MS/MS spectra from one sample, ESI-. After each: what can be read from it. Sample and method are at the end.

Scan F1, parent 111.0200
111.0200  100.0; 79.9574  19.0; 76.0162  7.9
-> Best ion formula, uncertain: C4H3N2O2-. Another ion of the same compound would help confirm this. The spectrum may be mixed. Observed at 1.5 min. Collision energy 30.

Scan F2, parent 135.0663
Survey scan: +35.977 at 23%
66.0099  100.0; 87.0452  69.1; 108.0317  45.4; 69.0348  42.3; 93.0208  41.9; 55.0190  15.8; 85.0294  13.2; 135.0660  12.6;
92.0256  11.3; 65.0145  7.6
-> Ion C5H11O4-, likely [M-H]- of C5H12O4; structure open. Observed at 1.6 min. Collision energy 40.

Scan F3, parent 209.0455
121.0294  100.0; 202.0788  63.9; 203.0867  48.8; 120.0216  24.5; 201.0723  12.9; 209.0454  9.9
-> Ion C10H9O5-, likely [M-H]- of C10H10O5; structure open. The spectrum may be mixed. Observed at 1.6 min. Collision energy 40.

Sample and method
Instrument: Thermo Orbitrap Exploris 120
Run type: pooled QC
Sample metadata: material: Tumor cells; chromatography: HILIC; Atlantis Premier BEH Z-HILIC Column (2.1 × 100 mm, 1.7 μm)
Dataset: Metabolic Flux Analysis of Glycolysis and the Pentose Phosphate Pathway Using U-¹³C-Glucose Stable Isotope Tracing in Wild-type and sgTIGAR HT-29 Cl.16E Cells
